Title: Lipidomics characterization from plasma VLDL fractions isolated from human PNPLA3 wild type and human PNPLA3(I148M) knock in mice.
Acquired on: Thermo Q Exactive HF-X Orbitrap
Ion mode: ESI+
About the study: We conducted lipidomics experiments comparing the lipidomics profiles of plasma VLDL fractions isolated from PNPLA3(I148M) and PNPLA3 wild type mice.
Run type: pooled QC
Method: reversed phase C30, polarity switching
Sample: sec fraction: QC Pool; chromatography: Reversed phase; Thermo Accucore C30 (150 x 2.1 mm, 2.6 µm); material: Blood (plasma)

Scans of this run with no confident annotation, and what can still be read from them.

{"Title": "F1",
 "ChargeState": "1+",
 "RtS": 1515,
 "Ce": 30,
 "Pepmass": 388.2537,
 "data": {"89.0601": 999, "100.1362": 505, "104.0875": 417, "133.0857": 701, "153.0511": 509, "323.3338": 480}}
[M+NH4]+ of C16H34O9, probably Octaethylene glycol, OCCOCCOCCOCCOCCOCCOCCOCCO. Much of the strong signal is not assigned to this ion.

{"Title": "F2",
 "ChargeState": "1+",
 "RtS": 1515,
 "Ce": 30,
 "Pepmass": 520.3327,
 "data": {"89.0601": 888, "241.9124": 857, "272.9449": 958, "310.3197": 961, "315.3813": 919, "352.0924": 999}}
Best ion formula, uncertain: C22H50NO12+. Much of the strong signal is not assigned to this ion.

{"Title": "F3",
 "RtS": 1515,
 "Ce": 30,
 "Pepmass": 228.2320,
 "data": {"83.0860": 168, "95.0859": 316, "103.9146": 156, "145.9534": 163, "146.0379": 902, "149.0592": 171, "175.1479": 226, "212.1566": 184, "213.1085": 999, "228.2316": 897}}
Best ion formula, uncertain: C14H30NO+. The call may need more than this one scan. Much of the strong signal is not assigned to this ion. The spectrum may be mixed.

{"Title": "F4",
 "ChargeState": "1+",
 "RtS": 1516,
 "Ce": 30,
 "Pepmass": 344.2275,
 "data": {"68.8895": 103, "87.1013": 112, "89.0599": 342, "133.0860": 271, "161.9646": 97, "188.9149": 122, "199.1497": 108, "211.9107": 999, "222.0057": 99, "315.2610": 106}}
Best ion formula, uncertain: C14H34NO8+. This scan alone may not settle the call. Much of the strong signal is not assigned to this ion.

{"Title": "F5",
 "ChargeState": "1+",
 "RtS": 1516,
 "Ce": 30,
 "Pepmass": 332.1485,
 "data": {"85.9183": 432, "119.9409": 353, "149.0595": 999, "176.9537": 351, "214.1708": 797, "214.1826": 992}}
Best ion formula, uncertain: C18H22NO5+. This scan alone may not settle the call. Much of the strong signal is not assigned to this ion. The spectrum may be mixed.

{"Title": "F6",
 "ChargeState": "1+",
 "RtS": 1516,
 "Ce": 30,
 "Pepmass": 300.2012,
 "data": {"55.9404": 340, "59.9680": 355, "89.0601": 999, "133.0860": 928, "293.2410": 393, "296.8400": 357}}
Best ion formula, uncertain: C12H30NO7+.
Fragment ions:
- 89.0601 C4H9O2+
- 133.0860 C6H13O3+
Structure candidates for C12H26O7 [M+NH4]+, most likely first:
- Hexaethylene glycol, OCCOCCOCCOCCOCCOCCO (0.47)
- not listed (0.53)

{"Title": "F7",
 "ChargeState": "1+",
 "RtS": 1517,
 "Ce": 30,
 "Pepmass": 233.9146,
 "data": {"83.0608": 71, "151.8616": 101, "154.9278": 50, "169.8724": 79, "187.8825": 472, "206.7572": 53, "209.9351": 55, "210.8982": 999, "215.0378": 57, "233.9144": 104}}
Reads as inorganic or metal-containing ion.

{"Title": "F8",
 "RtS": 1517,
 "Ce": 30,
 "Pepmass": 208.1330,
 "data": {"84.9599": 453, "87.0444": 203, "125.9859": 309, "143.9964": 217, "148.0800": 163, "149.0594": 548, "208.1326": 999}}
Best ion formula, uncertain: C12H18NO2+. This scan alone may not settle the call. The spectrum may be mixed.

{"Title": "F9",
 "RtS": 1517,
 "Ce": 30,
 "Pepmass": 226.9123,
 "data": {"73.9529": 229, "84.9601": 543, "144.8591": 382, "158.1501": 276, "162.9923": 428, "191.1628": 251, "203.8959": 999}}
Reads as inorganic or metal-containing ion. The spectrum may be mixed.

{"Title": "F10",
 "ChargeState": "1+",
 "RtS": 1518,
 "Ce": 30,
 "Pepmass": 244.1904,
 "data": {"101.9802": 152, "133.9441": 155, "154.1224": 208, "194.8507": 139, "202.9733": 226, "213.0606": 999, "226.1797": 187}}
Best ion formula, uncertain: C13H26NO3+. Much of the strong signal is not assigned to this ion. The spectrum may be mixed.

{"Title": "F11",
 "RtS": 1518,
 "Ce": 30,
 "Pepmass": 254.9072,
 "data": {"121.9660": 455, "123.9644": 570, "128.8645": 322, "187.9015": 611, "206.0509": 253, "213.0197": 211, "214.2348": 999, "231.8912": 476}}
Reads as inorganic or metal-containing ion. The spectrum may be mixed.

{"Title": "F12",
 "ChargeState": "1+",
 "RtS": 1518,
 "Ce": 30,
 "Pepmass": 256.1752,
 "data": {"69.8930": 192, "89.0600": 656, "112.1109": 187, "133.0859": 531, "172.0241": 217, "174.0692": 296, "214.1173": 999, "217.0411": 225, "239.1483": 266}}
Best ion formula, uncertain: C10H26NO6+. The call may need more than this one scan. The spectrum may be mixed.

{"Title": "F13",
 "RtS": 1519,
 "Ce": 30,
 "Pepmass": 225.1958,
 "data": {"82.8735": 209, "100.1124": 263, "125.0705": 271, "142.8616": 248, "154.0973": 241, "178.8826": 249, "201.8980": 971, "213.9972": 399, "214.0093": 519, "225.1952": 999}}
Small ions: 100.1124 C6H14N+. The spectrum may be mixed.

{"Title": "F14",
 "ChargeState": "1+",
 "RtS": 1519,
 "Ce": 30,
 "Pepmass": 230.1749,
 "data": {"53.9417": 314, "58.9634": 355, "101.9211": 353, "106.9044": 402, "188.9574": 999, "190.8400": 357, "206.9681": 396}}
Best ion formula, uncertain: C12H24NO3+. Much of the strong signal is not assigned to this ion. The spectrum may be mixed.

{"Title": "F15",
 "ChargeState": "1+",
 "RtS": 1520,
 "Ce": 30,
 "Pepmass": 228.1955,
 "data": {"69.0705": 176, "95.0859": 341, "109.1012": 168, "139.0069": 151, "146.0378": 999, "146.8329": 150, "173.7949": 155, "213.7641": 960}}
Best ion formula, uncertain: C13H26NO2+. Much of the strong signal is not assigned to this ion. The spectrum may be mixed.

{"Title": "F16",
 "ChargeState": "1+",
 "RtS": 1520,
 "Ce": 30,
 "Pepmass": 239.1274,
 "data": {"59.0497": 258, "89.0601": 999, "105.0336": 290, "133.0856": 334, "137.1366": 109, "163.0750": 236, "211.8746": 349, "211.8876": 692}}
Likely formula C13H18O4 ([M+H]+, ion C13H19O4+). The spectrum may be mixed.
Fragment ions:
- 59.0497 C3H7O+
- 89.0601 C4H9O2+
- 105.0336 C7H5O+
- 133.0856 C6H13O3+
- 163.0750 C10H11O2+ loss of C3H8O2

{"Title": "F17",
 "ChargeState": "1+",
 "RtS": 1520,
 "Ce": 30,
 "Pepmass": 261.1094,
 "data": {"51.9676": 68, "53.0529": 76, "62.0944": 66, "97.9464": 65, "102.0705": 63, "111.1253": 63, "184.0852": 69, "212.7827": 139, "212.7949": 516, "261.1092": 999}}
Best ion formula, uncertain: C13H18NaO4+. This ion alone may not settle the call.

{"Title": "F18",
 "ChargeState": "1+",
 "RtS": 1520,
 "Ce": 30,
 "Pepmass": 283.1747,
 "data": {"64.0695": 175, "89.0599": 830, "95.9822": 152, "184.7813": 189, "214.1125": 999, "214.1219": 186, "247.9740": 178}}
Best ion formula, uncertain: C12H27O7+. Much of the strong signal is not assigned to this ion. The spectrum may be mixed.

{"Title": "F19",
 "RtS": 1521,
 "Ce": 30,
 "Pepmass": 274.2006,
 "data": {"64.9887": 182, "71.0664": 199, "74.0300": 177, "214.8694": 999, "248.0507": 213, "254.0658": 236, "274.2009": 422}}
Best ion formula, uncertain: C14H28NO4+. This ion alone may not settle the call. Much of the strong signal is not assigned to this ion.

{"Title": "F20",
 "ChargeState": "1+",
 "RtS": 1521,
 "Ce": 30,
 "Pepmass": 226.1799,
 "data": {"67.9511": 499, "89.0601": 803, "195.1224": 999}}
Best ion formula, uncertain: C13H24NO2+. This scan alone may not settle the call. Much of the strong signal is not assigned to this ion. The spectrum may be mixed.

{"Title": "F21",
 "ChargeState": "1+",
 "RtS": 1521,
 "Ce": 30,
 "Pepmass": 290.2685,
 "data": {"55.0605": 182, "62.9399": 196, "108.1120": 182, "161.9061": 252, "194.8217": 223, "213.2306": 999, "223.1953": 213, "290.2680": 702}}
Best ion formula, uncertain: C16H36NO3+. This scan alone may not settle the call.

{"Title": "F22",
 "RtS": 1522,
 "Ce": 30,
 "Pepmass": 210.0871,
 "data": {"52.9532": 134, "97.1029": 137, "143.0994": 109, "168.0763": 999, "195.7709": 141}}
Best ion formula, uncertain: C9H12N3O3+. The spectrum may be mixed.
Fragment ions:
- 168.0763 C7H10N3O2+ loss of C2H2O

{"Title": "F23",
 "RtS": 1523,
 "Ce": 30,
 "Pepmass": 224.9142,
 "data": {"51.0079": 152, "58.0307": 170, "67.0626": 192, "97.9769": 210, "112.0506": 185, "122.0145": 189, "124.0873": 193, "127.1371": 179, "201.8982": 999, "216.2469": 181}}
No annotation. The spectrum may be mixed.

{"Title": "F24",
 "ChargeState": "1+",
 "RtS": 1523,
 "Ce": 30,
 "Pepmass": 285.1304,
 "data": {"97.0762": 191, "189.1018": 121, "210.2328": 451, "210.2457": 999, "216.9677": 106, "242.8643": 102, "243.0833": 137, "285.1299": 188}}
Small ions: 97.0762 C5H9N2+. The spectrum may be mixed.

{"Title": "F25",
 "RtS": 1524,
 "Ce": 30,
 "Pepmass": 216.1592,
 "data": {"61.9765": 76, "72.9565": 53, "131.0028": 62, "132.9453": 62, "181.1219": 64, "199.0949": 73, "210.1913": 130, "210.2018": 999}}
Best ion formula, uncertain: C11H22NO3+. Much of the strong signal is not assigned to this ion. The spectrum may be mixed.

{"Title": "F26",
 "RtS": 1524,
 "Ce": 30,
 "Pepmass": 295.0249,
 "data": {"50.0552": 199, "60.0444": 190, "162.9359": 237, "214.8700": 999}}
Reads as inorganic or metal-containing ion.

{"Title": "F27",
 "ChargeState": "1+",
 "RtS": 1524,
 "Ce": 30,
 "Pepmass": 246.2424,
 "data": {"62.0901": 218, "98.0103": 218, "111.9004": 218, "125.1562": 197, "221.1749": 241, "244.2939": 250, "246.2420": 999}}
Best ion formula, uncertain: C14H32NO2+. Much of the strong signal is not assigned to this ion. The spectrum may be mixed.

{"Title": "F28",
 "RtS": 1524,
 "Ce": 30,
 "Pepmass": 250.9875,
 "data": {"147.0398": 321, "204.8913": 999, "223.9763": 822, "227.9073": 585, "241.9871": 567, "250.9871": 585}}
Reads as inorganic or metal-containing ion. The spectrum may be mixed.

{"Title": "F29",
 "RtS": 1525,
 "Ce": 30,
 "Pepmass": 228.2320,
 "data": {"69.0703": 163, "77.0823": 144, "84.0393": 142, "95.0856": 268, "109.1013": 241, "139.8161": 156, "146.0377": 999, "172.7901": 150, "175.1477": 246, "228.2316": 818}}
Best ion formula, uncertain: C14H30NO+. Much of the strong signal is not assigned to this ion. The spectrum may be mixed.

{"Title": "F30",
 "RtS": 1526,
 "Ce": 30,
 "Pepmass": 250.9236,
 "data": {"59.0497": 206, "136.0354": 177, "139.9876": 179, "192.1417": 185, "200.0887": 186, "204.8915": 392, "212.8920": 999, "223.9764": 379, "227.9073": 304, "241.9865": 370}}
Reads as inorganic or metal-containing ion. The spectrum may be mixed.
